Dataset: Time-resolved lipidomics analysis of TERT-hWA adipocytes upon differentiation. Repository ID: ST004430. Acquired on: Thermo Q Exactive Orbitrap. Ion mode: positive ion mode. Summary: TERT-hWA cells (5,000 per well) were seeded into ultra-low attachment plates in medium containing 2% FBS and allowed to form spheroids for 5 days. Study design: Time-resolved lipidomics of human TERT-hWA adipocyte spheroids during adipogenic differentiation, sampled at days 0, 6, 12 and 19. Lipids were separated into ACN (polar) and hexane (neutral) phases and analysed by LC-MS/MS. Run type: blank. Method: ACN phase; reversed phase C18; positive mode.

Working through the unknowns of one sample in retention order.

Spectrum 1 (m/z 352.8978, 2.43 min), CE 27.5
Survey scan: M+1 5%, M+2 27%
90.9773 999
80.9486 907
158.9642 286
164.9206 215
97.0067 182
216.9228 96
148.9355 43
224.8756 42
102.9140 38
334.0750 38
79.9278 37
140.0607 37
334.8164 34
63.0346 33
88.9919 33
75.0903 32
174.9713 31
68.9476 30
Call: Reads as inorganic or metal-containing ion. Estimated probability 0.80.

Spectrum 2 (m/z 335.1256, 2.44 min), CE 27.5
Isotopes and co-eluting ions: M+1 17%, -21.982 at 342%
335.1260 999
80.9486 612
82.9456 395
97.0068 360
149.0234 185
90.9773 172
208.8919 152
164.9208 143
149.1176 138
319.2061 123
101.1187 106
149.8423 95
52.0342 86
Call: Composition C19H20NaO4+; not identified further. Another ion of the same compound would help confirm this. Some main peaks are unassigned, so the spectrum may be mixed.

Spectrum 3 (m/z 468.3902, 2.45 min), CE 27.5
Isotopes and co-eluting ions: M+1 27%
89.0604 999
133.0863 971
283.1757 416 C12H27O7+
177.1126 275
149.1176 134 C7H17O3+
195.1231 66 C8H19O5+
107.0709 59 C4H11O3+
239.1498 52 C10H23O6+
57.0708 48 C4H9+
71.0864 42 C5H11+
80.9487 40
85.1019 29
151.0967 29
87.0811 23
216.9237 22
87.0447 20
128.9539 20
121.1227 20
97.0089 19
90.9773 16
164.9210 14
69.0706 14
97.0057 13
130.0866 12
131.1070 12
91.0760 12
61.0655 11
224.8765 11
221.1390 11
158.9644 10
Call: C24H54NO7+; most likely C24H50O7 as [M+NH4]+. No structure assigned. Estimated probability 0.83.
Structure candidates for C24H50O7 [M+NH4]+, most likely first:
  Hexaethylene glycol monododecyl ether, CCCCCCCCCCCCOCCOCCOCCOCCOCCOCCO 0.38
  CCCCCCCCCCC(C)OCCOCCOCCOCCOCCOCCO (in silico) 0.05
  none of these 0.57

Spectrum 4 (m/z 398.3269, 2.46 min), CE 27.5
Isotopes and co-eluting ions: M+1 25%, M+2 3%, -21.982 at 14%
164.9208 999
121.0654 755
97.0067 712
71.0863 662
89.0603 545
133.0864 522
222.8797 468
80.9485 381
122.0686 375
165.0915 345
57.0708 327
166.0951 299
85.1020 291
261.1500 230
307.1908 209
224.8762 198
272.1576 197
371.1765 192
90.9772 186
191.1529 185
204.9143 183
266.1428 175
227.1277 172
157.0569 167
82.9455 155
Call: C23H44NO4+; most likely C23H40O4 as [M+NH4]+. No structure assigned. Some main peaks are unassigned, so the spectrum may be mixed.

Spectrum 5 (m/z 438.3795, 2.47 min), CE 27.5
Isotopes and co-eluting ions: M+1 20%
133.0863 999
89.0604 939
239.1495 630 C10H23O6+
66.0001 595
164.9209 288
227.2012 205 C14H27O2+
97.0083 194
177.1124 177
149.1176 173 C7H17O3+
90.9774 137
80.9487 135
151.0965 107 C6H15O4+
107.0708 94 C4H11O3+
207.1235 88 C9H19O5+
195.1236 82 C8H19O5+
234.9035 76
85.1018 73 C6H13+
158.9644 73
71.0864 72 C5H11+
232.9083 72
242.8236 66
128.9539 64
359.4249 64
114.8868 63
82.9455 58
420.4320 57
54.0363 57
100.9458 54
126.8819 50
Call: C23H52NO6+; most likely C23H48O6 as [M+NH4]+. No structure assigned. Estimated probability 0.84.
Structure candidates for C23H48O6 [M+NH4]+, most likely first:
  2-[2-[2-[2-(2-tridecoxyethoxy)ethoxy]ethoxy]ethoxy]ethanol, CCCCCCCCCCCCCOCCOCCOCCOCCOCCO 0.15
  CCCCCCCCCCCC(C)OCCOCCOCCOCCOCCO (in silico) 0.08
  none of these 0.77

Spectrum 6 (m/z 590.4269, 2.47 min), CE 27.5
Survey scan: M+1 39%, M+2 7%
66.0326 999
89.0604 770
133.0864 479
291.2327 410 C19H31O2+
97.0068 346
87.0448 231 C4H7O2+
71.0863 216 C5H11+
247.2062 215 C17H27O+
85.1020 164 C6H13+
66.0308 159
149.1176 159 C7H17O3+
177.1126 159
361.7343 103
191.9493 102
176.8424 97
447.0230 96
126.1664 93
365.7061 90
158.9802 89
121.0652 89 C8H9O+
72.9900 84
80.9485 84
206.7602 82
Call: C31H60NO9+; most likely C31H56O9 as [M+NH4]+. No structure assigned. Estimated probability 0.89.
Structure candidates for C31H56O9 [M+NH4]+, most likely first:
  CCCCCCCCCc1ccc(OCCOCCOCCOCCOCCOCCOCCOCCO)cc1 0.45
  none of these 0.55

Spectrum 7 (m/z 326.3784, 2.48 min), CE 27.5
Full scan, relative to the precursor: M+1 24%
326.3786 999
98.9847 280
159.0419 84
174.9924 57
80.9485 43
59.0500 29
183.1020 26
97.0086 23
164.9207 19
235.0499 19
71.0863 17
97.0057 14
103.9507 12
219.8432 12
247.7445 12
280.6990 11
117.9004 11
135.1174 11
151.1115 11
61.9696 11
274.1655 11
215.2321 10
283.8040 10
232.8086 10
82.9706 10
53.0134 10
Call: Best ion formula, uncertain: C22H48N+. This spectrum alone may not be enough to confirm it.

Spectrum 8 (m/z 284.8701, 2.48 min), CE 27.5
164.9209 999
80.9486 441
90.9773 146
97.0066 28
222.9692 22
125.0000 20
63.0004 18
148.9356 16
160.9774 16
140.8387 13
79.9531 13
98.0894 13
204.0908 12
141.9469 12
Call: Reads as inorganic or metal-containing ion. Estimated probability 0.80. The spectrum may be mixed.

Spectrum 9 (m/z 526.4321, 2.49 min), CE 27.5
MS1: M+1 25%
133.0863 999
89.0603 900
97.0071 246
177.1125 230
164.9209 186
149.1174 161 C7H17O3+
327.2018 127 C14H31O8+
216.9237 104
211.0057 92
80.9486 91
107.0707 86 C4H11O3+
222.8797 84
301.1005 84
90.9772 81
494.2299 80
176.8132 75
121.0564 74
194.8381 74
157.9698 72
55.9226 66
Call: C27H60NO8+; most likely C27H56O8 as [M+NH4]+. No structure assigned. A better scan would help confirm this. Estimated probability 0.80.
Structure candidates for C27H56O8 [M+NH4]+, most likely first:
  CCCCCCCCCCCCCOCCOCCOCCOCCOCCOCCOCCO 0.32
  CC(C)CCCCCCCCCCOCCOCCOCCOCCOCCOCCOCCO 0.05
  none of these 0.63

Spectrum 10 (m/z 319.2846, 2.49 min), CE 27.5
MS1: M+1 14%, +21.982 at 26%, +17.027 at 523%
89.0603 999
151.0968 770 C6H15O4+
57.0708 337 C4H9+
71.0863 305 C5H11+
133.0863 275
85.1019 237 C6H13+
107.0708 235 C4H11O3+
97.0073 189
149.1178 171 C7H17O3+
59.0500 84 C3H7O+
69.0707 72 C5H9+
80.9485 63
199.8662 60
83.0840 58
233.0366 57
54.0683 57
127.8855 57
87.0810 57 C5H11O+
83.0864 56 C6H11+
174.8956 54
Call: C18H39O4+; most likely C18H38O4 as [M+H]+. No structure assigned. Likely class: Organooxygen compounds. Estimated probability 0.95.
Structure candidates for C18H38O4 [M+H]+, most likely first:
  Triethylene Glycol Monododecyl Ether, CCCCCCCCCCCCOCCOCCOCCO 0.30
  none of these 0.70

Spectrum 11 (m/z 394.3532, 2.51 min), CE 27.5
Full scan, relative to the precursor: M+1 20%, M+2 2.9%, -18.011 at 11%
195.1233 999 C8H19O5+
89.0604 799
133.0863 564
80.9485 288
227.2007 265
149.1175 181 C7H17O3+
97.0065 181
177.1126 119
163.0969 118 C7H15O4+
107.0707 105 C4H11O3+
151.0965 85 C6H15O4+
97.0093 74
87.0447 72 C4H7O2+
158.9312 67
115.8657 66
82.9454 62
211.9042 61
89.0121 60
113.9275 58
132.9948 56
147.9981 54
Call: C21H48NO5+; most likely C21H44O5 as [M+NH4]+. No structure assigned. Estimated probability 0.89.
Structure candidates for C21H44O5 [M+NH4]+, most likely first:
  2-[2-[2-(2-tridecoxyethoxy)ethoxy]ethoxy]ethanol, CCCCCCCCCCCCCOCCOCCOCCOCCO 0.23
  CCCCCCCCCCCC(C)OCCOCCOCCOCCO (in silico) 0.04
  none of these 0.73

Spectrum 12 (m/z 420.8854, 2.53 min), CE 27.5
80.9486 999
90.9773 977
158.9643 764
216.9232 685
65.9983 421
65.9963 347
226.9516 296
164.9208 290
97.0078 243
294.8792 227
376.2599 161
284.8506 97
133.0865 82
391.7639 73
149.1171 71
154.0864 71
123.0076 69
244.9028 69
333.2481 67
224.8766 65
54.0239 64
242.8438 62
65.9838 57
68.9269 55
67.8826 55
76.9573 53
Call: Reads as inorganic or metal-containing ion. Estimated probability 0.80.

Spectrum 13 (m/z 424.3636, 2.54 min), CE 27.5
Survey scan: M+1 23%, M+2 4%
89.0604 999
133.0863 983
239.1494 824 C10H23O6+
177.1125 168
149.1175 152 C7H17O3+
151.0969 120 C6H15O4+
306.8524 84
195.1233 81 C8H19O5+
57.0708 72 C4H9+
107.0709 71 C4H11O3+
220.9351 69
71.0864 64 C5H11+
85.1019 43 C6H13+
90.9773 42
164.9208 32
288.9228 27
97.0070 26
87.0812 24
69.0706 22
130.0868 17
82.9457 14
113.1327 13
131.1066 13
158.9647 13
61.0655 12
121.1225 12
380.1155 12
209.0831 12
125.0459 11
346.1891 11
335.1507 11
323.2198 11
Call: [M+NH4]+ of C22H46O6; probably Laureth-5, CCCCCCCCCCCCOCCOCCOCCOCCOCCO or a near isomer. Likely class: Organooxygen compounds. Estimated probability 0.76.
Structure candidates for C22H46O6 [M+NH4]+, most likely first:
  Laureth-5, CCCCCCCCCCCCOCCOCCOCCOCCOCCO 0.48
  CCCCCCCCCCC(C)OCCOCCOCCOCCOCCO 0.17
  CCCCCCCCCC(CC)OCCOCCOCCOCCOCCO 0.09
  CCCCCCCC(CCCC)OCCOCCOCCOCCOCCO 0.04
  none of these 0.22

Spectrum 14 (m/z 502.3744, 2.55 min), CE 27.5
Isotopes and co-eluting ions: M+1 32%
89.0604 999
133.0863 923
291.2323 518
71.0863 485 C5H11+
165.0913 482 C10H13O2+
121.0652 389 C8H9O+
85.1018 327 C6H13+
247.2061 293 C17H27O+
177.1125 227
209.1176 205 C12H17O3+
359.2068 202 C18H31O7+
57.0708 148 C4H9+
149.1176 135 C7H17O3+
147.0807 109 C10H11O+
107.0709 85 C4H11O3+
87.0447 76 C4H7O2+
164.9209 57
69.0707 52 C5H9+
97.0085 47
306.8530 43
163.1123 43 C11H15O+
271.1544 40 C14H23O5+
87.0812 39
139.0757 34
193.1232 32
130.0865 32
135.0807 28
121.1226 27
80.9486 27
496.8255 26
119.0496 25
191.1068 25
154.8885 23
130.8937 23
373.2011 22
Call: [M+NH4]+ of C27H48O7; a weak lead is CCCCCCCCCc1ccc(OCCOCCOCCOCCOCCOCCO)cc1 or something close to it. Estimated probability 0.52.
Structure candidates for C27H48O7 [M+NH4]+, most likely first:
  CCCCCCCCCc1ccc(OCCOCCOCCOCCOCCOCCO)cc1 0.41
  CCCCCCC(C)(C)c1ccc(OCCOCCOCCOCCOCCOCCO)cc1 0.15
  CCCCCCCCCc1ccccc1OCCOCCOCCOCCOCCOCCO 0.05
  none of these 0.39

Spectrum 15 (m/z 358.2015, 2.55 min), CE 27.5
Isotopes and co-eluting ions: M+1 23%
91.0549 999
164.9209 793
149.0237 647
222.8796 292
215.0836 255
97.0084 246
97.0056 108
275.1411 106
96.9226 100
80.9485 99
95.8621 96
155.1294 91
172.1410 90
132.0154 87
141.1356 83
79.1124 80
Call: Best ion formula, uncertain: C21H28NO4+. A better scan would help confirm this.
